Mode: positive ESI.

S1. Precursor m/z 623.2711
mz = 55.0550, ab = 0.109, label = C4H7+;
mz = 97.1016, ab = 0.087, label = C7H13+;
mz = 153.1385, ab = 0.313, label = C9H17N2+;
mz = 155.1541, ab = 0.120, label = C9H19N2+;
mz = 170.0963, ab = 1.000, label = C12H12N+;
mz = 171.1041, ab = 0.724;
mz = 172.1117, ab = 0.201, label = C12H14N+;
mz = 174.0912, ab = 0.493;
mz = 184.1120, ab = 0.136, label = C13H14N+;
mz = 186.0913, ab = 0.319, label = C12H12NO+;
mz = 202.0859, ab = 0.115, label = C12H12NO2+;
mz = 218.0633, ab = 0.301, label = C12H12NOS+;
mz = 234.0581, ab = 0.344;
mz = 235.0658, ab = 0.329, label = C10H11N4OS+;
mz = 236.0737, ab = 0.479;
mz = 274.0893, ab = 0.134;
mz = 344.1672, ab = 0.097;
mz = 388.2052, ab = 0.101
Assignment: Ion formula probably C33H43N4O4S2+. Retention 2156 s.

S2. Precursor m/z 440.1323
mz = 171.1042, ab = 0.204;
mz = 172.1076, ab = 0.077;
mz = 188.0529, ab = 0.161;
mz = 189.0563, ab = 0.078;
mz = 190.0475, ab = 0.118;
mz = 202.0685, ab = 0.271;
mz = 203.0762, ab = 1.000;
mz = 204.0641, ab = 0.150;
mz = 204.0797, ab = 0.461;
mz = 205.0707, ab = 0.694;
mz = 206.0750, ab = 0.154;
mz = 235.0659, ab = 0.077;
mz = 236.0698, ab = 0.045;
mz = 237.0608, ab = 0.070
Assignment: Ranked ion formulas (unconfirmed): C15H26N3O10S+, score 0.20. Retention 2192 s.

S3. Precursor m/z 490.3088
mz = 55.0550, ab = 0.122, label = C4H7+;
mz = 57.0706, ab = 0.137, label = C4H9+;
mz = 69.0705, ab = 0.495, label = C5H9+;
mz = 71.0862, ab = 0.106, label = C5H11+;
mz = 83.0860, ab = 0.177, label = C6H11+;
mz = 97.1015, ab = 0.197, label = C7H13+;
mz = 170.0963, ab = 0.677, label = C12H12N+;
mz = 171.1041, ab = 1.000;
mz = 172.1119, ab = 0.330, label = C12H14N+;
mz = 174.0913, ab = 0.427;
mz = 202.0863, ab = 0.102, label = C12H12NO2+;
mz = 218.0634, ab = 0.253, label = C12H12NOS+;
mz = 225.2323, ab = 0.300, label = C14H29N2+;
mz = 234.0585, ab = 0.141, label = C12H12NO2S+;
mz = 236.0740, ab = 0.565;
mz = 239.2480, ab = 0.263, label = C15H31N2+;
mz = 250.0767, ab = 0.467;
mz = 252.0686, ab = 0.145
Assignment: Ion formula probably C27H44N3O3S+. Retention 2268 s.

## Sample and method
Source given for the study: environmental samples
Study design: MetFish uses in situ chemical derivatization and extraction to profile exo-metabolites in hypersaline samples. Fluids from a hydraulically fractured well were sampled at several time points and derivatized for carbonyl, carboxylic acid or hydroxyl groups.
Method: carbonyl derivatization
Dataset: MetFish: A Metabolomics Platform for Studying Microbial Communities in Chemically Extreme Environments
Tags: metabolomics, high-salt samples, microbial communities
